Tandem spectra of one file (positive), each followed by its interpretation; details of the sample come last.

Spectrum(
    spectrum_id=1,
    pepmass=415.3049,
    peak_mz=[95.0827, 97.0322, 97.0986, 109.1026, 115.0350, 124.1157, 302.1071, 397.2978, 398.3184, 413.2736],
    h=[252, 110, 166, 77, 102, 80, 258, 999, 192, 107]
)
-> Tentative formulas, best first: C24H39N4O2+ (29% of fragment height). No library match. Retention time: 23.1 min.

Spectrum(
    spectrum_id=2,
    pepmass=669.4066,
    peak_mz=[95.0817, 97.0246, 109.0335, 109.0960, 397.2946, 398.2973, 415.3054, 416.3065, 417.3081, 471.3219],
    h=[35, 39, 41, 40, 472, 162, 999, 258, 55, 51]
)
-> Tentative composition C32H61O14+. Retention time: 23.1 min.
Annotated peaks: 397.2946 = C23H41O5+ | 415.3054 = C23H43O6+

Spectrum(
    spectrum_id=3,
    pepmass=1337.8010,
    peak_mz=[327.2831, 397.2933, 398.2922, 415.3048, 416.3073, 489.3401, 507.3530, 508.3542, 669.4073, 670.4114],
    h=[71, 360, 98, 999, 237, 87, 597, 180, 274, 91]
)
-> Tentative composition C64H121O28+. Retention time: 23.1 min.
Annotated peaks: 397.2933 = C23H41O5+ | 415.3048 = C23H43O6+ | 489.3401 = C26H49O8+ | 507.3530 = C26H51O9+

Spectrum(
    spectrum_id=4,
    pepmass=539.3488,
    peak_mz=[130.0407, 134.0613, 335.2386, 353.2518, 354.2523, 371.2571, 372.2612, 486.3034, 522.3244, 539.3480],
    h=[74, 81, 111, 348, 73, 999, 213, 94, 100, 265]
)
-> Tentative formulas, best first: C32H47N2O5+ (92% of fragment height); C29H51N2O5S+ (92% of fragment height). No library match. Retention time: 23.2 min.

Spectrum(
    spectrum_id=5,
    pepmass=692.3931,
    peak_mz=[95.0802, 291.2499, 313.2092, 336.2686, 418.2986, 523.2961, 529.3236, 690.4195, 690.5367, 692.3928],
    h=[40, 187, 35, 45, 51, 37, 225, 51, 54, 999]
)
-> No formula scored well. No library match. Retention time: 23.2 min.

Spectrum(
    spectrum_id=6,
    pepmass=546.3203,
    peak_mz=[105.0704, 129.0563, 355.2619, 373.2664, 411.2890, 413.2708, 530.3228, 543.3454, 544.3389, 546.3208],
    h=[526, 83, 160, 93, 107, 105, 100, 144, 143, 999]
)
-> Tentative formulas, best first: C27H49NO8P+ (75% of fragment height). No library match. Retention time: 23.3 min.

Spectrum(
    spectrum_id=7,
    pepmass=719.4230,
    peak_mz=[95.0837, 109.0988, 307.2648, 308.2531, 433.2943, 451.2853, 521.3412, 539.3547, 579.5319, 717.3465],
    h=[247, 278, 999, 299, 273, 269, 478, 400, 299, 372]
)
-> Losses from the precursor: C6H12O6 to 539.3547. No formula scored well. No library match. Retention time: 23.3 min.

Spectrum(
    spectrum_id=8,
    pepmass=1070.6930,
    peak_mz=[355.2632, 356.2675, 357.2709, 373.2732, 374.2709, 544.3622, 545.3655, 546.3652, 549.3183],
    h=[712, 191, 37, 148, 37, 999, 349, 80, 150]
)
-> Tentative composition C64H96NO12+. This ion alone may not settle the call. Some main peaks are unassigned, so the spectrum may be mixed. Retention time: 23.8 min.

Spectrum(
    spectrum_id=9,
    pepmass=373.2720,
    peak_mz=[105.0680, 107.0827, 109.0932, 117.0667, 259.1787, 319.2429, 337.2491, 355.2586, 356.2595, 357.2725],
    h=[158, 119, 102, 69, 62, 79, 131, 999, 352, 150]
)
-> C24H37O3+; most likely C24H36O3 as [M+H]+. No structure assigned. Likely class: Steroids and steroid derivatives. Retention time: 23.8 min.
Annotated peaks: 105.0680 = C8H9+ | 319.2429 = C24H31+ loss of 3 H2O | 337.2491 = C24H33O+ loss of 2 H2O | 355.2586 = C24H35O2+ loss of H2O

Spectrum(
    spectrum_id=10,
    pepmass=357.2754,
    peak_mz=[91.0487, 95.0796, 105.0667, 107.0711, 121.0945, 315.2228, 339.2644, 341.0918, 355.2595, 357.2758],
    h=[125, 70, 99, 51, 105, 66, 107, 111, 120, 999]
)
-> Losses from the precursor: H2O to 339.2644. No formula scored well. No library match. Retention time: 23.9 min.

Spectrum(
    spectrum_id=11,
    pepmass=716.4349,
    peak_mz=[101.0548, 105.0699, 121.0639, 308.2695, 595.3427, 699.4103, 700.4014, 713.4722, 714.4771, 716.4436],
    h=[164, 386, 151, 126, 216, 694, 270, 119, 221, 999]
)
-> Losses from the precursor: NH3 to 699.4103. Tentative formulas, best first: C35H62N3O12+ (73% of fragment height). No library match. Retention time: 24.0 min.

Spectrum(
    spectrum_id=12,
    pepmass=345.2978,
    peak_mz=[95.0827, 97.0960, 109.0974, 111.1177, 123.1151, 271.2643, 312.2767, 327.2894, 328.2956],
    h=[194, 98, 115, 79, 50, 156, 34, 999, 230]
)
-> Tentatively the lipid MG 17:0 (C20H40O4, [M+H]+). A better scan would help confirm this. Retention time: 24.0 min.
Annotated peaks: 111.1177 = C8H15+ | 123.1151 = C9H15+ | 271.2643 = C17H35O2+ loss of C3H6O2 | 327.2894 = C20H39O3+ loss of H2O

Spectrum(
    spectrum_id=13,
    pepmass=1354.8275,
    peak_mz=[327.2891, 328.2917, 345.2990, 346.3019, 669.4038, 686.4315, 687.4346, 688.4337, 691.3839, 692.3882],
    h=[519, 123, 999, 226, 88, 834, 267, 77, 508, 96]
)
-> The ion is C64H124NO28+. This ion alone may not settle the call. Some main peaks are unassigned, so the spectrum may be mixed. Retention time: 24.1 min.

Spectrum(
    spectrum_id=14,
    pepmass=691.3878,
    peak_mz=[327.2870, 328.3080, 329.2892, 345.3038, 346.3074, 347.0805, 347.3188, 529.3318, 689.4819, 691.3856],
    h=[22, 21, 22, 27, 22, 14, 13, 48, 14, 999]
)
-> Losses from the precursor: C6H10O5 to 529.3318. No formula scored well. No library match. Retention time: 24.1 min.

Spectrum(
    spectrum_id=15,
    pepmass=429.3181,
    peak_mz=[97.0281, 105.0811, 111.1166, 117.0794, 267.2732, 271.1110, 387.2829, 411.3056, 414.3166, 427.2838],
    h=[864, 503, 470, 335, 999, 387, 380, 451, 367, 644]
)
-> Losses from the precursor: H2O to 411.3056. Small ions: 111.1166 C8H15+. No formula scored well. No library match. Retention time: 24.2 min.

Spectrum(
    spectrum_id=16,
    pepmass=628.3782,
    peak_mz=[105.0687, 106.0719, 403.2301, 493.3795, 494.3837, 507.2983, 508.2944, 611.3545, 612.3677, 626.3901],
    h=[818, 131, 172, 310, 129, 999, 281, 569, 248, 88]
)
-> Tentative formulas, best first: C31H54N3O10+ (88% of fragment height). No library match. Retention time: 24.4 min.

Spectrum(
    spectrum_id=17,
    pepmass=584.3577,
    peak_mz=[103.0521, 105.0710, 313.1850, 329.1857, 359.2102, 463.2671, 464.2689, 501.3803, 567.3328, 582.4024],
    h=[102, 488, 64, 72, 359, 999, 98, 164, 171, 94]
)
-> Losses from the precursor: NH3 to 567.3328. No formula scored well. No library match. Retention time: 24.4 min.

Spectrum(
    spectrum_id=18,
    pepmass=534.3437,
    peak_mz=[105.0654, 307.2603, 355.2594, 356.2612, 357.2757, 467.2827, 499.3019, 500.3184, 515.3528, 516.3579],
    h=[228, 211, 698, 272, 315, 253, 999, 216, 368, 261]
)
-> Tentative composition C30H48NO7+. Retention time: 24.4 min.
Annotated peaks: 307.2603 = C20H35O2+ | 355.2594 = C24H35O2+ | 357.2757 = C24H37O2+ | 499.3019 = C30H43O6+ loss of H2O + NH3

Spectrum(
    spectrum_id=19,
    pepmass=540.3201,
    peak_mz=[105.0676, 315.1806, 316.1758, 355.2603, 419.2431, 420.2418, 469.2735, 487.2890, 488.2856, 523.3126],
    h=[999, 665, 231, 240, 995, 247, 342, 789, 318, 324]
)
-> Tentative formulas, best first: C28H46NO9+ (88% of fragment height). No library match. Retention time: 24.5 min.

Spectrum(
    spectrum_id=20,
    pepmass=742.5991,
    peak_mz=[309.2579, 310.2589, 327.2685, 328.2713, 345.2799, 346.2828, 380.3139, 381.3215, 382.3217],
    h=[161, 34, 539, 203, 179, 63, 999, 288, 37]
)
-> Tentative formulas, best first: C46H80NO6+ (96% of fragment height). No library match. Retention time: 24.6 min.

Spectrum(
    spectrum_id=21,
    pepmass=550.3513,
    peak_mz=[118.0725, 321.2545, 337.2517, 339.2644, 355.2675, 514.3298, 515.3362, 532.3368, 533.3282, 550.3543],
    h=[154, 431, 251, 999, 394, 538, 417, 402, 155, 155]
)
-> Losses from the precursor: H2O to 532.3368, 2 H2O to 514.3298. Tentative formulas, best first: C34H48NO5+ (81% of fragment height); C29H48N3O7+ (81% of fragment height). Assuming C34H48NO5+: fragments: 533.3282 C34H45O5+, 532.3368 C34H46NO4+, 514.3298 C34H44NO3+, 339.2644 C24H35O+, 337.2517 C24H33O+, 321.2545 C24H33+. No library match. Retention time: 24.7 min.

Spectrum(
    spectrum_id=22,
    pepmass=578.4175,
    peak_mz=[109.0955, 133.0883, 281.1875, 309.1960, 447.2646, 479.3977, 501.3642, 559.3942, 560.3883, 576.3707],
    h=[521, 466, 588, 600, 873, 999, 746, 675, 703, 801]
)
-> No formula scored well. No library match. Retention time: 24.7 min.

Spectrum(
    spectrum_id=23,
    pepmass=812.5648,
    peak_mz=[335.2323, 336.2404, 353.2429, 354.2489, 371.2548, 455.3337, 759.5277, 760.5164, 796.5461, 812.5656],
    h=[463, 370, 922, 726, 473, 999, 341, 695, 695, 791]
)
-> No formula scored well. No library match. Retention time: 24.8 min.

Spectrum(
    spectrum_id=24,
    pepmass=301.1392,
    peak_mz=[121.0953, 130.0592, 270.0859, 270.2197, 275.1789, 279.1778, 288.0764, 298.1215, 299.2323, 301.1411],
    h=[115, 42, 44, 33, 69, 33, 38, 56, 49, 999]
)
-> The ion is C16H22NaO4+. This ion alone may not settle the call. Retention time: 24.9 min.

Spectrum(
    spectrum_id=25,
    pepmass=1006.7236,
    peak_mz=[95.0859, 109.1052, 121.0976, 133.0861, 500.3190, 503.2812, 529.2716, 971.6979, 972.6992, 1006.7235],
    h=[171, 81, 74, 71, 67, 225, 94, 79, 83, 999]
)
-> Small ions: 95.0859 C7H11+. No formula scored well. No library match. Retention time: 25.1 min.

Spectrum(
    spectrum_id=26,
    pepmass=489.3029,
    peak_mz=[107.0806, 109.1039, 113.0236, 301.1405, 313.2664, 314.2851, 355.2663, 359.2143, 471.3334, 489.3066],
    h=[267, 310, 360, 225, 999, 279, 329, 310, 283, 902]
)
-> Losses from the precursor: C6H8O6 to 313.2664. Small ions: 113.0236 C5H5O3+. No formula scored well. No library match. Retention time: 25.1 min.

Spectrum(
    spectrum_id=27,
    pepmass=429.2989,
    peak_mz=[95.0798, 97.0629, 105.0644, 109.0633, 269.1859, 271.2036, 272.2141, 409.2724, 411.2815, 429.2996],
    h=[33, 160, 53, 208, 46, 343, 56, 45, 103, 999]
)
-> Tentative composition C27H41O4+. Retention time: 25.2 min.
Annotated peaks: 97.0629 = C6H9O+ | 109.0633 = C7H9O+ | 269.1859 = C19H25O+ | 271.2036 = C19H27O+ | 429.2996 = precursor

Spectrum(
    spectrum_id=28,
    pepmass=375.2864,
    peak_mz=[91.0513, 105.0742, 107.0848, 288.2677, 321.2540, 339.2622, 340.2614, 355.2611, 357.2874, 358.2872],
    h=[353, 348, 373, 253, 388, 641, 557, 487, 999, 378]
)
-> Losses from the precursor: 2 H2O to 339.2622, 3 H2O to 321.2540. No formula scored well. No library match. Retention time: 25.3 min.

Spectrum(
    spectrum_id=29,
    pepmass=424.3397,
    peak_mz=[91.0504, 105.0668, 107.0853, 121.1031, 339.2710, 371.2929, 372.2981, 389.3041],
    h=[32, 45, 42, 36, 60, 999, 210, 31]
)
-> Tentatively Methyl Deoxycholate, COC(=O)CCC(C)C1CCC2C3CCC4CC(O)CCC4(C)C3CC(O)C12C or a related isomer (C25H42O4, [M+NH4]+). Retention time: 25.4 min.
Candidates for C25H42O4 [M+NH4]+, with the chance of each: Methyl Deoxycholate, COC(=O)CCC(C)C1CCC2C3CCC4CC(O)CCC4(C)C3CC(O)C12C (0.40) | COC(=O)CCC(C)C1CCC2C3C(O)CC4CC(O)CCC4(C)C3CCC12C (0.09) | CC(CCC(=O)O)C1CCC2C3C(O)C(C)C4CC(O)CCC4(C)C3CCC12C (0.04) | other (0.47)
Annotated peaks: 107.0853 = C8H11+ | 371.2929 = C25H39O2+ loss of 2 H2O + NH3

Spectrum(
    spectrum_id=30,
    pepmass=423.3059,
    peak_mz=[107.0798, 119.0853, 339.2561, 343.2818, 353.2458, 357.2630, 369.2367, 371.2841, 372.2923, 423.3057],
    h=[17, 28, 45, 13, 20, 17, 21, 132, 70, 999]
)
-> Tentative composition C25H43O5+. A better scan would help confirm this. Retention time: 25.5 min.

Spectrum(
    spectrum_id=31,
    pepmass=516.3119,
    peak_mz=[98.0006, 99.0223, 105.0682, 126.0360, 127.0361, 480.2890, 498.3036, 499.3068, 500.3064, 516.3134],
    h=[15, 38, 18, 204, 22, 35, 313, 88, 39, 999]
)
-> Losses from the precursor: 2 H2O to 480.2890. Tentative formulas, best first: C28H47NNaO4S+ (90% of fragment height). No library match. Retention time: 25.5 min.

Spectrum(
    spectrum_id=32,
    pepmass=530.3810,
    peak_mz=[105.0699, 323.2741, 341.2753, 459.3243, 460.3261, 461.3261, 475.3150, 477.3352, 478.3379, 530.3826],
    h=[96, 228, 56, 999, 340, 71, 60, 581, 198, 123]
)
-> Tentative formulas, best first: C27H52N3O7+ (90% of fragment height). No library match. Retention time: 25.8 min.

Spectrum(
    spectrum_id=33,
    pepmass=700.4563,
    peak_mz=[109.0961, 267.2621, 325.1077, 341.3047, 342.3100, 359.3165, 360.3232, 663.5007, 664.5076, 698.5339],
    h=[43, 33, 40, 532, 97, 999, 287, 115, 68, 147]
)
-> Tentative formulas, best first: C44H62NO6+ (60% of fragment height). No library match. Retention time: 25.8 min.

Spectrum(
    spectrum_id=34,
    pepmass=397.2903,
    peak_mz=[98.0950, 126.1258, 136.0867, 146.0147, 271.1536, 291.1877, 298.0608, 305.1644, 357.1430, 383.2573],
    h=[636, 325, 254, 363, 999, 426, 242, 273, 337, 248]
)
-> Small ions: 126.1258 C8H16N+, 98.0950 C6H12N+. No formula scored well. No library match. Retention time: 26.0 min.

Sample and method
Sample origin: Bacteria (unidentified marine isolate)
Acquired on: micrOTOF-Q II
Material: bacterial culture extract
Method: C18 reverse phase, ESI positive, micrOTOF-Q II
Insecticidal activity class: C
Medium: A1 liquid medium
Extract: ethyl acetate
Data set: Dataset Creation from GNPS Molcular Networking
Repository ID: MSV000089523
